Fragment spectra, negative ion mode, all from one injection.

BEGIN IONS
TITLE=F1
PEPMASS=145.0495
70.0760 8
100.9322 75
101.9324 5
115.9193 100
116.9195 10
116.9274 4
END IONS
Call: Reads as inorganic or metal-containing ion. The spectrum may be mixed. RT 22.8 min. Collision energy 21.5.

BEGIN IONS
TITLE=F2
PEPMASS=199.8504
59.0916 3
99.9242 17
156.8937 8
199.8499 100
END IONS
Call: Reads as inorganic or metal-containing ion. A better scan would help confirm this. RT 22.8 min. Collision energy 21.5.

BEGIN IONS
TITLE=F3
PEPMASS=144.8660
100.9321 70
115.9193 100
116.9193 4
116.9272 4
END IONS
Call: Reads as inorganic or metal-containing ion. The spectrum may be mixed. RT 22.8 min. Collision energy 21.5.

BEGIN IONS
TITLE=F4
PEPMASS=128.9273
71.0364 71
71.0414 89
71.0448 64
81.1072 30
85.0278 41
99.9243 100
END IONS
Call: Reads as inorganic or metal-containing ion. A better scan would help confirm this. The spectrum may be mixed. RT 22.8 min. Collision energy 21.5.

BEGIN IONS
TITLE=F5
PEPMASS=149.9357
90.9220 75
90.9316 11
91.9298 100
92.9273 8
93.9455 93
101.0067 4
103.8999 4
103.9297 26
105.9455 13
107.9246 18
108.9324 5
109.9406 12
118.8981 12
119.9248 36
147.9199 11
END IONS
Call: Reads as inorganic or metal-containing ion. RT 22.8 min. Collision energy 21.5.

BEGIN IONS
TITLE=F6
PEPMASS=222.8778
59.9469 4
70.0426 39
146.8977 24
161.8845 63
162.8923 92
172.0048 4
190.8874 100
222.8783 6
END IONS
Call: Reads as inorganic or metal-containing ion. RT 22.8 min. Collision energy 21.5.

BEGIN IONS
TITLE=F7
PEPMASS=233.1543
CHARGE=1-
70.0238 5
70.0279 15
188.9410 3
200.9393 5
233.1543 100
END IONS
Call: Reads as inorganic or metal-containing ion. A better scan would help confirm this. RT 22.8 min. Collision energy 21.5.

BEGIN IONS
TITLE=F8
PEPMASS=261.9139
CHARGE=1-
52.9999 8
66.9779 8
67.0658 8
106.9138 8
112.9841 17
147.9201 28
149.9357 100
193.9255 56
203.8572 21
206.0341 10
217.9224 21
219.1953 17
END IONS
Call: Reads as inorganic or metal-containing ion. RT 22.8 min. Collision energy 21.5.

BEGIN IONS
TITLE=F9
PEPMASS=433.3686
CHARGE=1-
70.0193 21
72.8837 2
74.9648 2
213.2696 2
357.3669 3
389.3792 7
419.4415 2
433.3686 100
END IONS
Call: The ion is C28H49O3-. A better scan would help confirm this. RT 22.8 min. Collision energy 21.5.

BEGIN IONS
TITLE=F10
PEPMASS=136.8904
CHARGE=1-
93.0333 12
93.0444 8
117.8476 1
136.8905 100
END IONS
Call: Reads as inorganic or metal-containing ion. A better scan would help confirm this. RT 22.8 min. Collision energy 21.5.

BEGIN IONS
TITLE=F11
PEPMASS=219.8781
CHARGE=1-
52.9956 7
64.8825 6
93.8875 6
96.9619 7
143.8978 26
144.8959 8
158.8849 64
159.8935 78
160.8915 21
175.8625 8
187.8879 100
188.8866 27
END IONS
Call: Reads as inorganic or metal-containing ion. RT 22.8 min. Collision energy 21.5.

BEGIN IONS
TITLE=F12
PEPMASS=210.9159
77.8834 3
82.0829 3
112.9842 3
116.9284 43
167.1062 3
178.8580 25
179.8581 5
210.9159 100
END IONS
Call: Reads as inorganic or metal-containing ion. RT 22.8 min. Collision energy 21.5.

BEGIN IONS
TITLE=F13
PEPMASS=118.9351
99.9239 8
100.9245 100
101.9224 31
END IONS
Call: Reads as inorganic or metal-containing ion. A better scan would help confirm this. The spectrum may be mixed. RT 22.8 min. Collision energy 21.5.

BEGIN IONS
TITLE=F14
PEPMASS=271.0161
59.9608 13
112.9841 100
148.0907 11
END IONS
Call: Reads as inorganic or metal-containing ion. A better scan would help confirm this. RT 22.8 min. Collision energy 21.5.

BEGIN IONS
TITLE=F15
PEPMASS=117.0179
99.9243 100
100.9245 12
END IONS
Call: Reads as inorganic or metal-containing ion. A better scan would help confirm this. The spectrum may be mixed. RT 22.8 min. Collision energy 21.5.

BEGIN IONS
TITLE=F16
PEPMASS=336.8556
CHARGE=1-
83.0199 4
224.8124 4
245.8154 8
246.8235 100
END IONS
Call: Reads as inorganic or metal-containing ion. RT 22.8 min. Collision energy 21.5.

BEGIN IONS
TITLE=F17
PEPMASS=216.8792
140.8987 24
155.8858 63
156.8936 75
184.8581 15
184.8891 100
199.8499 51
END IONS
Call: Reads as inorganic or metal-containing ion. RT 22.9 min. Collision energy 21.5.

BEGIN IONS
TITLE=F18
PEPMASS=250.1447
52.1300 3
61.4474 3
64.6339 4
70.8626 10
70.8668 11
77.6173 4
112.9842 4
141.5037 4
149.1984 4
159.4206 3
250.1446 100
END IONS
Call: Reads as inorganic or metal-containing ion. A better scan would help confirm this. RT 22.9 min. Collision energy 21.5.

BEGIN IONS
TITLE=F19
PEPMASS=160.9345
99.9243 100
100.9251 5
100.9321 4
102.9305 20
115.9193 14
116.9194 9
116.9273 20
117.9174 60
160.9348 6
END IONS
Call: Reads as inorganic or metal-containing ion. The spectrum may be mixed. RT 22.9 min. Collision energy 21.5.

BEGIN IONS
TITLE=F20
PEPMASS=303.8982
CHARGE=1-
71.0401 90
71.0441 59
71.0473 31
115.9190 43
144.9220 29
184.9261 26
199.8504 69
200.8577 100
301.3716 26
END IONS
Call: Reads as inorganic or metal-containing ion. RT 22.9 min. Collision energy 21.5.

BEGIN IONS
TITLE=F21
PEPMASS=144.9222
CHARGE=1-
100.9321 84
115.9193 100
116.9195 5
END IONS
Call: Reads as inorganic or metal-containing ion. RT 22.9 min. Collision energy 21.5.

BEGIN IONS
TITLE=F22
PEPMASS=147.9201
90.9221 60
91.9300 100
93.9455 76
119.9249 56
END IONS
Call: Reads as inorganic or metal-containing ion. RT 22.9 min. Collision energy 21.5.

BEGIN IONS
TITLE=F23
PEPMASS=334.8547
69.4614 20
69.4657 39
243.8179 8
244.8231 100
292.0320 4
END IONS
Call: Reads as inorganic or metal-containing ion. A better scan would help confirm this. RT 22.9 min. Collision energy 21.5.

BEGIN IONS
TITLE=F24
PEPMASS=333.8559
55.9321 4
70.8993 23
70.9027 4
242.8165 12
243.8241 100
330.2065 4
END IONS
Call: Reads as inorganic or metal-containing ion. A better scan would help confirm this. RT 22.9 min. Collision energy 21.5.

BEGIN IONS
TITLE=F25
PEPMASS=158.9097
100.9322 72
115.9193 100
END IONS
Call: Reads as inorganic or metal-containing ion. The spectrum may be mixed. RT 22.9 min. Collision energy 21.5.

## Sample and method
Sample origin: Solanum lycopersicum
MS platform: Thermo Q Exactive Plus Orbitrap
Preparation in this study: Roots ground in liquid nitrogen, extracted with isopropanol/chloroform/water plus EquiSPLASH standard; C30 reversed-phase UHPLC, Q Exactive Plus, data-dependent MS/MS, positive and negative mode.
Sample metadata: extract: isopropanol/chloroform/methanol lipid extraction; treatment: control (no waterlogging); material: roots; strain: Moneymaker; method: C30 reversed phase, negative mode
Data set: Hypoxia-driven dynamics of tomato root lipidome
